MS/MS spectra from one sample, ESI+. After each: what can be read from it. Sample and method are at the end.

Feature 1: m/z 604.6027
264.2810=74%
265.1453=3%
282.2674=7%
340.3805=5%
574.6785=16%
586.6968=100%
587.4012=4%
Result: Tentative composition C40H78NO2+. This scan alone may not settle the call. Much of the strong signal is not assigned to this ion. Retention 64.1 min.

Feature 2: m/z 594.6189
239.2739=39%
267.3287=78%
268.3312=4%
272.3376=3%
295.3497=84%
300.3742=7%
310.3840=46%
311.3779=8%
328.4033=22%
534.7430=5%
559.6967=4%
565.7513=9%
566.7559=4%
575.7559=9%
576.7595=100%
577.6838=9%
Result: Tentative composition C39H80NO2+. This scan alone may not settle the call. Retention 64.6 min.

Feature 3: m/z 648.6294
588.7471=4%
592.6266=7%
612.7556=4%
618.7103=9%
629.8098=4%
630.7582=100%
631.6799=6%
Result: Tentative composition C42H82NO3+. Retention 65.2 min.

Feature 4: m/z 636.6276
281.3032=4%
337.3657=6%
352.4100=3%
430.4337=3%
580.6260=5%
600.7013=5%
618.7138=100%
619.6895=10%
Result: Composition C41H82NO3+; not identified further. This scan alone may not settle the call. Retention 65.1 min.

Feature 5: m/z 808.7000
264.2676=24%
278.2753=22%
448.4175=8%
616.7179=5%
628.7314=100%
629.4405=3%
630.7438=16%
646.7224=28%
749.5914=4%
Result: Tentative composition C49H94NO7+. Much of the strong signal is not assigned to this ion. Retention 64.8 min.

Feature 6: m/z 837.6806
146.9817=15% "C2H5NaO4P+"
184.0732=9%
654.6152=100%
778.6076=38% "C44H86NNaO6P+ loss of C3H9N"
837.6834=6% "precursor"
Result: Likely the lipid SM 42:1;O2 (C47H95N2O6P, [M+Na]+). Retention 64.2 min.

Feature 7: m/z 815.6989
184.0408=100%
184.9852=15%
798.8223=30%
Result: Likely the lipid SM 42:1;O2 (C47H96N2O6P, [M]+). Retention 64.9 min.

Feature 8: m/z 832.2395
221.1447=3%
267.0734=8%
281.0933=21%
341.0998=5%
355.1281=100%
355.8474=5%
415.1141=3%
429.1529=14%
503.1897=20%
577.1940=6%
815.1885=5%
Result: Reads as siloxane background ion. This scan alone may not settle the call. Retention 65.1 min.

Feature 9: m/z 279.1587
149.0231=100% "C8H5O3+"
Result: Ion C16H23O4+, likely [M+H]+ of C16H22O4; structure open. This scan alone may not settle the call. Retention 64.5 min.
Chance of each structure for C16H22O4 [M+H]+: Diisobutyl phthalate, CC(C)COC(=O)c1ccccc1C(=O)OCC(C)C: 0.22; Dibutyl phthalate, CCCCOC(=O)c1ccccc1C(=O)OCCCC: 0.04; Octyl hydrogen phthalate, CCCCCCCCOC(=O)c1ccccc1C(=O)O: 0.03; none of these: 0.71

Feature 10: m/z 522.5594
256.2634=16% "C16H34NO+"
268.2999=1% "C18H38N+"
270.2790=5% "C17H36NO+"
284.2948=16% "C18H38NO+"
294.3152=1% "C20H40N+"
504.5537=1% "C35H70N+ loss of H2O"
522.5584=100% "precursor"
Result: Tentatively N-heptadecyloctadecanamide, CCCCCCCCCCCCCCCCCNC(=O)CCCCCCCCCCCCCCCCC or a related isomer (C35H71NO, [M+H]+). Retention 64.7 min.
Chance of each structure for C35H71NO [M+H]+: N-heptadecyloctadecanamide, CCCCCCCCCCCCCCCCCNC(=O)CCCCCCCCCCCCCCCCC: 0.23; CCCCCCCCCCCCCCCCCCCNC(=O)CCCCCCCCCCCCCCC (in silico): 0.13; N-octadecylheptadecanamide, CCCCCCCCCCCCCCCCCCNC(=O)CCCCCCCCCCCCCCCC: 0.03; none of these: 0.61

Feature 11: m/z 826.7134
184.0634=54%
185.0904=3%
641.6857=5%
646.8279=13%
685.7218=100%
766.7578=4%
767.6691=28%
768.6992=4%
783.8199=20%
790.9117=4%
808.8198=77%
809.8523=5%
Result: Tentative composition C49H96NO8+. Another ion of the same compound would help confirm this. Retention 64.8 min.

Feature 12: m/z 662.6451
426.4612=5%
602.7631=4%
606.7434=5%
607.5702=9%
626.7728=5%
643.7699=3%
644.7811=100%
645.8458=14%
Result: Composition C43H84NO3+; not identified further. This scan alone may not settle the call. Retention 65.2 min.

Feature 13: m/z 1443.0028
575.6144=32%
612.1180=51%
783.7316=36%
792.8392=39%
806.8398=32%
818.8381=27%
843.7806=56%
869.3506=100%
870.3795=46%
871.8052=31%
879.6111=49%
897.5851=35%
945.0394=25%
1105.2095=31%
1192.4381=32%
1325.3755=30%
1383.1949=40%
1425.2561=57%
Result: Tentative composition C79H146NO17P2+. Much of the strong signal is not assigned to this ion. Retention 65.4 min.

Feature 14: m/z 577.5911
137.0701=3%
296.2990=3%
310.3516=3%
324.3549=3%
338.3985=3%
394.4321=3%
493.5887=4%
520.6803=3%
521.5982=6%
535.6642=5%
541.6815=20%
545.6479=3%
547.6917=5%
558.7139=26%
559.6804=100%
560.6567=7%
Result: Tentative composition C39H77O2+. This scan alone may not settle the call. Retention 64.9 min.

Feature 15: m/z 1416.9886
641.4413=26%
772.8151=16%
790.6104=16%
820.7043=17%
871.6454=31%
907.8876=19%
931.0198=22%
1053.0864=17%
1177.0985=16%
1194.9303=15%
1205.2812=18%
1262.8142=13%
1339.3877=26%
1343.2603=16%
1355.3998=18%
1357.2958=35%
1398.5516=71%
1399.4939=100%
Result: Tentative composition C77H144NO17P2+. Much of the strong signal is not assigned to this ion. Retention 65.3 min.

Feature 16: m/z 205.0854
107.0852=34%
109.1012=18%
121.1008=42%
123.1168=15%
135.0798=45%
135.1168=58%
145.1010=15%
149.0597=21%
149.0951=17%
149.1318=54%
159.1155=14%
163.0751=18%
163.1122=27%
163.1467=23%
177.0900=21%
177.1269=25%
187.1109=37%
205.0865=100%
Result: Composition C12H13O3+; not identified further. Retention 64.8 min.

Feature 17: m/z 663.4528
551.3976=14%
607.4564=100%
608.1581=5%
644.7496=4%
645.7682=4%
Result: Composition C42H64O4P+; not identified further. This scan alone may not settle the call. Much of the strong signal is not assigned to this ion. Retention 64.5 min.

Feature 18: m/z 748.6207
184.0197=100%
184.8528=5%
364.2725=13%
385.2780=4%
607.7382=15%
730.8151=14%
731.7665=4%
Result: Tentative composition C42H87NO7P+. This scan alone may not settle the call. Much of the strong signal is not assigned to this ion. Retention 65.0 min.

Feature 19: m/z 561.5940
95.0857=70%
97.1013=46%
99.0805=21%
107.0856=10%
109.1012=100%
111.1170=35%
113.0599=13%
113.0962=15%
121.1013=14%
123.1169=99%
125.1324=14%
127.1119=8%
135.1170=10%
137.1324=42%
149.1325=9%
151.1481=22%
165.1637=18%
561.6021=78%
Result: Low-mass fragments fit 165.1637 C12H21+, 151.1481 C11H19+, 149.1325 C11H17+, 137.1324 C10H17+, 135.1170 C10H15+, 125.1324 C9H17+, 123.1169 C9H15+, 121.1013 C9H13+, 111.1170 C8H15+, 109.1012 C8H13+, 107.0856 C8H11+, 97.1013 C7H13+, 95.0857 C7H11+. Formula candidates: C39H77O+ (96% of fragment height). Retention 65.0 min.

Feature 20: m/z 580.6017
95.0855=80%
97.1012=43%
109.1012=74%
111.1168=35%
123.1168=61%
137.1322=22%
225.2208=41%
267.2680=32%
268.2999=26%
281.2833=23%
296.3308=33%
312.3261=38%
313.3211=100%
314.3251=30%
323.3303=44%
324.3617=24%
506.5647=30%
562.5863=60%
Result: Low-mass fragments fit 137.1322 C10H17+, 123.1168 C9H15+, 111.1168 C8H15+, 109.1012 C8H13+, 97.1012 C7H13+, 95.0855 C7H11+. Retention 64.7 min.

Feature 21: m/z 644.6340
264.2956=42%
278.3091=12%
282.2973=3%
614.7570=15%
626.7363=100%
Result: Composition C43H82NO2+; not identified further. This scan alone may not settle the call. Much of the strong signal is not assigned to this ion. Retention 65.1 min.

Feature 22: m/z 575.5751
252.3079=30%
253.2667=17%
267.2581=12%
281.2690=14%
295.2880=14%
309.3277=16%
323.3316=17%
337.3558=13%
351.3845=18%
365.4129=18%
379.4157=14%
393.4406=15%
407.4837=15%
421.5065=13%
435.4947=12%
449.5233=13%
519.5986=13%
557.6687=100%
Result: Tentative composition C39H75O2+. Another ion of the same compound would help confirm this. Much of the strong signal is not assigned to this ion. Retention 64.4 min.

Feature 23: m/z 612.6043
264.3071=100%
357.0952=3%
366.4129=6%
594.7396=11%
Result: Tentative composition C42H78NO+. Another ion of the same compound would help confirm this. Much of the strong signal is not assigned to this ion. Retention 64.3 min.

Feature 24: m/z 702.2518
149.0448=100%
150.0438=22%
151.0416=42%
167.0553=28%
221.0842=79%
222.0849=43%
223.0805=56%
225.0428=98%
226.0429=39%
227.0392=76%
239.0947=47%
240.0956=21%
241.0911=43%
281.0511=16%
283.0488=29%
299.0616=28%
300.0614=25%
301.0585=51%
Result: No confident match or formula. Retention 64.1 min.

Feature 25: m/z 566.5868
267.2661=100% "C18H35O+"
267.8813=7%
295.3152=3%
300.3614=18%
309.3755=4%
548.6930=10%
549.6160=7%
Result: Tentative composition C37H76NO2+. This scan alone may not settle the call. Retention 64.1 min.

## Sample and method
Organism: Homo sapiens
Instrument: LTQ Orbitrap Velos
Time: 36 h
Material: primary lung fibroblasts
Method: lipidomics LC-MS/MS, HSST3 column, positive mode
Treatment: mock infection (control)
Study: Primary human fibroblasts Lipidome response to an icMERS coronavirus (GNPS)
